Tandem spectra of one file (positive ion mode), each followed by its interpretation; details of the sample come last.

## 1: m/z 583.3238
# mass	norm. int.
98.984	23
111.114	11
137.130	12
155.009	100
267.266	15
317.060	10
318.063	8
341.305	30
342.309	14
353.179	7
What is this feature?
Tentative composition C27H52O11P+. Elutes at 428 s.
Peaks:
98.984 H4O4P+
155.009 C3H8O5P+
267.266 C18H35O+
317.060 C9H18O10P+

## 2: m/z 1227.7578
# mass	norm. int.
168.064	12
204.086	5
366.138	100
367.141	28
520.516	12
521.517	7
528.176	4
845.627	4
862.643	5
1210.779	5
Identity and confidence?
Tentative composition C60H111N2O23+. Elutes at 429 s.
Chance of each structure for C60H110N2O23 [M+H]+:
Gb4Cer d18:1/16:0, CCCCCCCCCCCCCC=CC(O)C(COC1OC(CO)C(OC2OC(CO)C(OC3OC(CO)C(O)C(OC4OC(CO)C(O)C(O)C4NC(C)=O)C3O)C(O)C2O)C(O)C1O)NC(=O)CCCCCCCCCCCCCCC: 0.07
GA1 d18:1/16:0, CCCCCCCCCCCCCC=CC(O)C(COC1OC(CO)C(OC2OC(CO)C(OC3OC(CO)C(O)C(OC4OC(CO)C(O)C(O)C4O)C3NC(C)=O)C(O)C2O)C(O)C1O)NC(=O)CCCCCCCCCCCCCCC: 0.07
Gb4Cer d18:0/16:1, CCCCCCC=CCCCCCCCC(=O)NC(COC1OC(CO)C(OC2OC(CO)C(OC3OC(CO)C(O)C(OC4OC(CO)C(O)C(O)C4NC(C)=O)C3O)C(O)C2O)C(O)C1O)C(O)CCCCCCCCCCCCCCC: 0.05
GA1 d18:0/28:5, CCCCCCC=CCCCCCCCC(=O)NC(COC1OC(CO)C(OC2OC(CO)C(OC3OC(CO)C(O)C(OC4OC(CO)C(O)C(O)C4O)C3NC(C)=O)C(O)C2O)C(O)C1O)C(O)CCCCCCCCCCCCCCC: 0.05
GA1 d20:0/14:1, CCCCC=CCCCCCCCC(=O)NC(COC1OC(CO)C(OC2OC(CO)C(OC3OC(CO)C(O)C(OC4OC(CO)C(O)C(O)C4O)C3NC(C)=O)C(O)C2O)C(O)C1O)C(O)CCCCCCCCCCCCCCCCC: 0.04
other: 0.72
Peaks:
168.064 C8H10NO3+
204.086 C8H14NO5+
366.138 C14H24NO10+

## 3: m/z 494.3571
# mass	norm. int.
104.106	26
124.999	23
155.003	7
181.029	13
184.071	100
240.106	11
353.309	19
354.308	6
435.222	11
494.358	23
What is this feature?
A weak lead: LPC O-17:1, C25H52NO6P, [M+H]+. Elutes at 431 s.
Peaks:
104.106 C5H14NO+
124.999 C2H6O4P+
494.358 C25H53NO6P+ precursor

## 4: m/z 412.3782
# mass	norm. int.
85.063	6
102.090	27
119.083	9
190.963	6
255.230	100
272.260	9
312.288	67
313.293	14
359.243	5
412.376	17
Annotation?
The ion is C25H50NO3+. This scan alone may not settle the call. Elutes at 433 s.
Peaks:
102.090 C5H12NO+
255.230 C16H31O2+
312.288 C19H38NO2+
412.376 C25H50NO3+ precursor

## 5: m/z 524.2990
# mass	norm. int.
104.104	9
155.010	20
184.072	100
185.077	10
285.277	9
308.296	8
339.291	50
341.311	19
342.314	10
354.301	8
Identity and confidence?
Tentative composition C24H47NO9P+. Likely class: Glycerophospholipids. Elutes at 433 s.
Peaks:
155.010 C3H8O5P+
285.277 C18H37O2+

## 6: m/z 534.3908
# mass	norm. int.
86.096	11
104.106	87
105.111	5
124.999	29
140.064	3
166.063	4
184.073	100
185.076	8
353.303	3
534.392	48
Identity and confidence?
Ion C28H57NO6P+, likely [M+H]+ of C28H56NO6P; structure open. Likely class: Glycerophospholipids. Elutes at 434 s.
Peaks:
86.096 C5H12N+
104.106 C5H14NO+
124.999 C2H6O4P+
166.063 C12H8N+
534.392 C28H57NO6P+ precursor

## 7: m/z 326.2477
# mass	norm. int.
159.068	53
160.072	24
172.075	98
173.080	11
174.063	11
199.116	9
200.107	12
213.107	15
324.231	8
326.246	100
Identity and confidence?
Tentative composition C22H32NO+. The call may need more than this one scan. Elutes at 435 s.

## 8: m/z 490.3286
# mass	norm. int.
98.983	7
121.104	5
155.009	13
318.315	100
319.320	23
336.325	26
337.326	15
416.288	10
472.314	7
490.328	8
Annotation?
Ion C25H49NO6P+, likely [M+H]+ of C25H48NO6P; structure open. Likely class: Glycerophospholipids. Elutes at 436 s.
Chance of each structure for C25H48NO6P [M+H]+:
CCC=CCC=CCC=CCCCCCCCCCCNCCOP(=O)(O)OCC(O)CO (in silico): 0.06
CCCCCCCCC=CCCCCCCCCC#COCC(O)COP(=O)(O)OCCN: 0.04
other: 0.90
Peaks:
98.983 H4O4P+
155.009 C3H8O5P+
318.315 C22H40N+
336.325 C22H42NO+
416.288 C22H43NO4P+ loss of C3H6O2
472.314 C25H47NO5P+ loss of H2O
490.328 C25H49NO6P+ precursor

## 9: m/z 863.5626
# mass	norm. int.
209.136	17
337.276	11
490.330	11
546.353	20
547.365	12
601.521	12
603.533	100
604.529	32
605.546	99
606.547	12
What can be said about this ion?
Ion C45H84O13P+, likely [M+H]+ of C45H83O13P; structure open. Likely class: Glycerophospholipids. Elutes at 437 s.
Peaks:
209.136 C9H21O5+
603.533 C39H71O4+
605.546 C39H73O4+

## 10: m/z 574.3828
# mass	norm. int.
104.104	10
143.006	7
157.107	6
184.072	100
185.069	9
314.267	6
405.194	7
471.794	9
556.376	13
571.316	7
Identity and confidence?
Likely the lipid LPC 22:3 (C30H56NO7P, [M+H]+). Elutes at 439 s.
Peaks:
314.267 C18H36NO3+

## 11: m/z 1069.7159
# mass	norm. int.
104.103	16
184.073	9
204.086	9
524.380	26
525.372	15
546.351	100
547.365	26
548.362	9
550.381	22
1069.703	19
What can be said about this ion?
Tentative composition C52H108N2NaO14P2+. This scan alone may not settle the call. Some main peaks are unassigned, so the spectrum may be mixed. Elutes at 446 s.

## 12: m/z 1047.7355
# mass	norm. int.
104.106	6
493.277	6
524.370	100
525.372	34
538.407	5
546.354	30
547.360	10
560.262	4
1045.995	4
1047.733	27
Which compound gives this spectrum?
The ion is C52H109N2O14P2+. This scan alone may not settle the call. Some main peaks are unassigned, so the spectrum may be mixed. Elutes at 447 s.

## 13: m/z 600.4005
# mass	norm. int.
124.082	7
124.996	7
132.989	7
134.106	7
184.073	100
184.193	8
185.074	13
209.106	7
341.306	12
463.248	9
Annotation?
Ion C32H59NO7P+, likely [M+H]+ of C32H58NO7P; structure open. Likely class: Glycerophospholipids. Elutes at 447 s.
Peaks:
341.306 C24H39N+•

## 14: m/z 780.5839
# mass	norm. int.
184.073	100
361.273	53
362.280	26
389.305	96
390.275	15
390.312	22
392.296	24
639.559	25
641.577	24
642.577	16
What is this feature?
Tentative composition C45H83NO7P+. Likely class: Glycerophospholipids. Elutes at 450 s.
Peaks:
361.273 C23H37O3+
389.305 C25H41O3+
642.577 C42H76NO3+

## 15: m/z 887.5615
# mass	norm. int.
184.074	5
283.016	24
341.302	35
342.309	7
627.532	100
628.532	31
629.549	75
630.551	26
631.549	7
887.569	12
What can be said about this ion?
A weak lead: PI 38:4, C47H83O13P, [M+H]+. Elutes at 451 s.
Peaks:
341.302 C21H41O3+
627.532 C41H71O4+
629.549 C41H73O4+
631.549 C37H75O7+
887.569 C47H84O13P+ precursor

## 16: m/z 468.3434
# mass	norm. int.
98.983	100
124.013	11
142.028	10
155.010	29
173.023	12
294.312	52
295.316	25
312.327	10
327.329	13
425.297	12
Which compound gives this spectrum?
Likely the lipid LPE O-18:0 (C23H50NO6P, [M+H]+). Elutes at 453 s.
Peaks:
98.983 H4O4P+
155.010 C3H8O5P+
294.312 C20H40N+

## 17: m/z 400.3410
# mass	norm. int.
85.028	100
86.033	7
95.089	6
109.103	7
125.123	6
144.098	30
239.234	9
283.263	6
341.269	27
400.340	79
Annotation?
The ion is C23H46NO4+. Likely class: Fatty Acyls. This scan alone may not settle the call. Elutes at 453 s.
Peaks:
85.028 C4H5O2+
239.234 C16H31O+
283.263 C18H35O2+
341.269 C20H37O4+ loss of C3H9N
400.340 C23H46NO4+ precursor

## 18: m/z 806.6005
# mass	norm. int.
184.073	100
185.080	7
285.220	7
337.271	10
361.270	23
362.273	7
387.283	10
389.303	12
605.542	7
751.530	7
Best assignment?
Tentative composition C47H85NO7P+. This scan alone may not settle the call. Elutes at 454 s.
Peaks:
185.080 C9H13O4+
285.220 C20H29O+
337.271 C21H37O3+
361.270 C23H37O3+
389.303 C25H41O3+

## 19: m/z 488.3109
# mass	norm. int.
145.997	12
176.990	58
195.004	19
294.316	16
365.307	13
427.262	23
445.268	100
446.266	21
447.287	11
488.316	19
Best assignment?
Ion C23H48NNaO6P+, likely [M+Na]+ of C23H48NO6P; structure open. This scan alone may not settle the call. Elutes at 456 s.
Peaks:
145.997 C2H6NNaO3P+
445.268 C21H43NaO6P+ loss of C2H5N
447.287 C23H44O6P+ loss of H4NNa

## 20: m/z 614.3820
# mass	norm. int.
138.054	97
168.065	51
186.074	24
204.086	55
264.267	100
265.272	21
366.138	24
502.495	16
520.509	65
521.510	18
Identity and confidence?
Low-mass fragments fit 168.065 C8H10NO3+, 138.054 C7H8NO2+. No formula scored well. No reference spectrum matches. Elutes at 460 s.

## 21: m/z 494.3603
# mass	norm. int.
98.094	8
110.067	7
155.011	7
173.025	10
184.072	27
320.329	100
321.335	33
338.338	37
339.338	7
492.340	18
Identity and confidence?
Likely the lipid LPE O-20:1 (C25H52NO6P, [M+H]+). Elutes at 462 s.
Peaks:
320.329 C22H42N+
338.338 C22H44NO+

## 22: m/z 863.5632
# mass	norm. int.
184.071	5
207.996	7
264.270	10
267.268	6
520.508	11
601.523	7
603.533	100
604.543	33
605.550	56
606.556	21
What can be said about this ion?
Ion C45H84O13P+, likely [M+H]+ of C45H83O13P; structure open. Likely class: Glycerophospholipids. Elutes at 462 s.
Peaks:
267.268 C18H35O+
603.533 C39H71O4+
605.550 C39H73O4+

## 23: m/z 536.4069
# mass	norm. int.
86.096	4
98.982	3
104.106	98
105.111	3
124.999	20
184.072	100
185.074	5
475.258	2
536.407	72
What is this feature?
A weak lead: LPC O-20:1, C28H58NO6P, [M+H]+. Elutes at 463 s.
Peaks:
104.106 C5H14NO+
124.999 C2H6O4P+
536.407 C28H59NO6P+ precursor

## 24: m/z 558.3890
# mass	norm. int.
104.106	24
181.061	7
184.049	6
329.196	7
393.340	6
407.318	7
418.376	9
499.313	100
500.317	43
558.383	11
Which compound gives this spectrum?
Ion C28H58NNaO6P+, likely [M+Na]+ of C28H58NO6P; structure open. Elutes at 463 s.
Chance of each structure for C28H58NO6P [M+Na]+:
CCCCCCCCCCCCCCCCCCOCC(CP(=O)([O-])OCC[N+](C)(C)C)OC(C)=O: 0.21
1-octadecyl-2-(1E-ethenyl)-glycero-3-phosphocholine, C=COC(COCCCCCCCCCCCCCCCCCC)COP(=O)([O-])OCC[N+](C)(C)C: 0.06
CCCCCCC=CCCCCCCCCCCCOCC(COP(=O)([O-])OCC[N+](C)(C)C)OC: 0.05
CCCCCCCCCCCCCCCCCCOCC(COP(=O)([O-])CC[N+](C)(C)C)OC(C)=O: 0.04
other: 0.64
Peaks:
104.106 C5H14NO+
499.313 C25H49NaO6P+ loss of C3H9N
558.383 C28H58NNaO6P+ precursor

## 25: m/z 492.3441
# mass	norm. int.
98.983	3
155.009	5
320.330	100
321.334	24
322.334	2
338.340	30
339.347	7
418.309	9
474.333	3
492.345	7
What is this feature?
Likely the lipid LPE O-20:2 (C25H50NO6P, [M+H]+). Elutes at 464 s.
Peaks:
155.009 C3H8O5P+
320.330 C22H42N+
338.340 C22H44NO+
492.345 C25H51NO6P+ precursor

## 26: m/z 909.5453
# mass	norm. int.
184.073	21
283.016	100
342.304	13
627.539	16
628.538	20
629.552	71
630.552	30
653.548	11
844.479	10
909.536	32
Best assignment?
Likely the lipid PI 38:4 (C47H83O13P, [M+Na]+). Elutes at 467 s.
Peaks:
283.016 C6H13NaO9P+
627.539 C36H77NaO4P+
653.548 C43H73O4+
909.536 C47H83NaO13P+ precursor

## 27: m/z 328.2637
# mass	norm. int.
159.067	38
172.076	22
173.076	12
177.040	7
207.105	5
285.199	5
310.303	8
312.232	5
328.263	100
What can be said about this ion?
Tentative composition C22H34NO+. Elutes at 470 s.
Chance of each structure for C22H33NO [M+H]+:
2-dodecyl-1-methylquinolin-4-one, CCCCCCCCCCCCc1cc(=O)c2ccccc2n1C: 0.11
other: 0.89
Peaks:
159.067 C10H9NO+•
172.076 C11H10NO+
312.232 C21H30NO+ loss of CH4
328.263 C22H34NO+ precursor

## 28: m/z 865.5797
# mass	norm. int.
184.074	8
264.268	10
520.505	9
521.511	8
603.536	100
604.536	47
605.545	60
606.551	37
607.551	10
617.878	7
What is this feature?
Tentative composition C45H86O13P+. Elutes at 470 s.

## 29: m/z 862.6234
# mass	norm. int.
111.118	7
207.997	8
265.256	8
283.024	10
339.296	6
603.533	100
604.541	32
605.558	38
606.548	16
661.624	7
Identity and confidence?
Tentative composition C46H88NO13+. This scan alone may not settle the call. Elutes at 470 s.
Peaks:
603.533 C39H71O4+
604.541 C39H72O4+•

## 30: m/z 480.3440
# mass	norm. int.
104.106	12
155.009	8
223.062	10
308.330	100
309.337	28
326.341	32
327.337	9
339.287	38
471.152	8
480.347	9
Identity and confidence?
Tentative composition C24H51NO6P+. Likely class: Glycerophospholipids. Elutes at 471 s.
Peaks:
104.106 C5H14NO+
155.009 C3H8O5P+
308.330 C21H42N+
326.341 C21H44NO+
339.287 C21H39O3+
480.347 C24H51NO6P+ precursor

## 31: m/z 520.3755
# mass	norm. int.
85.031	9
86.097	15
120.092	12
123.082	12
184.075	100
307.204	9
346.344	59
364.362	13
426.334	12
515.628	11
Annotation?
Ion C27H55NO6P+, likely [M+H]+ of C27H54NO6P; structure open. Likely class: Glycerophospholipids. Elutes at 473 s.
Peaks:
86.097 C5H12N+
346.344 C24H44N+
426.334 C21H49NO5P+ loss of C6H6O

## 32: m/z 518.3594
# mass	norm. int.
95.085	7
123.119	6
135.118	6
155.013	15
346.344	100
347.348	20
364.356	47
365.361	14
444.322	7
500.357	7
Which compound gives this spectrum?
Ion C27H53NO6P+, likely [M+H]+ of C27H52NO6P; structure open. Likely class: Glycerophospholipids. Elutes at 474 s.
Peaks:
95.085 C7H11+
346.344 C24H44N+
364.356 C24H46NO+
444.322 C24H47NO4P+ loss of C3H6O2

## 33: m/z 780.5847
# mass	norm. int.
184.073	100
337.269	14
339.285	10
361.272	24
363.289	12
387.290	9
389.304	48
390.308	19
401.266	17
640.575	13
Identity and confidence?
Tentative composition C45H83NO7P+. Likely class: Glycerophospholipids. Elutes at 481 s.
Peaks:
339.285 C21H39O3+
361.272 C23H37O3+
363.289 C23H39O3+
389.304 C25H41O3+
640.575 C39H79NO3P+

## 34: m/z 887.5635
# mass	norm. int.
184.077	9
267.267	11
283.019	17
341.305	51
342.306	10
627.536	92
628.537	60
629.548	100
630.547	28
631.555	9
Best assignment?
A weak lead: PI 38:4, C47H83O13P, [M+H]+. Elutes at 481 s.
Peaks:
267.267 C18H35O+
283.019 C8H12O9P+
341.305 C21H41O3+
628.537 C41H72O4+•
629.548 C41H73O4+

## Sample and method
Species: Homo sapiens
Acquired on: maXis
Method: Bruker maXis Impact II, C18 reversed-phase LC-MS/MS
Material: sputum
Extract: ethyl acetate and methanol
Clinical group: cystic fibrosis
Title: Longitudinal CF Sputum Samples
